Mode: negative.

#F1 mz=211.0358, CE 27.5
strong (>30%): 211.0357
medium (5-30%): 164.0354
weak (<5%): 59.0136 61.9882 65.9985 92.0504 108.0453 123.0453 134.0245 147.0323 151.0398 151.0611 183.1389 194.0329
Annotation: Assigned ions: 123.0453 C7H7O2-, 92.0504 C6H6N-, 65.9985 C3NO-. Tentative composition C8H7N2O5-.

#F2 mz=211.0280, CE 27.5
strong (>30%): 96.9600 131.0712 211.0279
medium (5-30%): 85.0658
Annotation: Likely inorganic or metal-containing ion.

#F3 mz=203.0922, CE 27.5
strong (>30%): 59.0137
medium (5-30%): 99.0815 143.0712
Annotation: Fragment formulas: 143.0712 C7H11O3-, 99.0815 C6H11O-, 59.0137 C2H3O2-. Ion C9H15O5-, likely [M-H]- of C9H16O5; structure open.

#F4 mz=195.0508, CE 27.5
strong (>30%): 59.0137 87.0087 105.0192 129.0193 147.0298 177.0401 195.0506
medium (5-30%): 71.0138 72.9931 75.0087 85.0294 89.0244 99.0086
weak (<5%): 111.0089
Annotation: Tentative composition C6H11O7-. This spectrum alone may not be enough to confirm it.
Chance of each structure for C6H12O7 [M-H]-: 0.24 Gluconic acid, O=C(O)C(O)C(O)C(O)C(O)CO | 0.03 1,1,3,4,5,6-hexahydroxyhexan-2-one, O=C(C(O)O)C(O)C(O)C(O)CO | 0.73 not listed

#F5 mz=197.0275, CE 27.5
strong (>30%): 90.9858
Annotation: Ion C9H9O3S-, likely [M-H]- of C9H10O3S; structure open.
Chance of each structure for C9H10O3S [M-H]-: 0.10 O=C(O)CSCc1ccccc1O (in silico) | 0.90 not listed

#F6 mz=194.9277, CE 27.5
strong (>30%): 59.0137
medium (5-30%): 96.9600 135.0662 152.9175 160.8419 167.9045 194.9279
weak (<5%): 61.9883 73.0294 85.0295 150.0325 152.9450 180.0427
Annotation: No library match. Formula: undetermined. Mass differences fit C2H2O to 152.9175.

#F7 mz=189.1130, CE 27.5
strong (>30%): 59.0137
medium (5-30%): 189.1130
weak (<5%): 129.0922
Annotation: Ion C9H17O4-, likely [M-H]- of C9H18O4; structure open.

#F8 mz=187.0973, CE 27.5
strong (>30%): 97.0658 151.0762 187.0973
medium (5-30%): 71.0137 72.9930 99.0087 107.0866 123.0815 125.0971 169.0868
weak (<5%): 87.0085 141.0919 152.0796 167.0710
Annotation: Peaks explained: 151.0762 C9H11O2-, 123.0815 C8H11O-, 97.0658 C6H9O-. Tentatively the lipid FA 9:1;O2 (C9H16O4, [M-H]-).

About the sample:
Source given for the study: Salix chienii
MS platform: Q Exactive
Project: Reference metabolome of Salix chienii, several tissues, redundant spectra removed
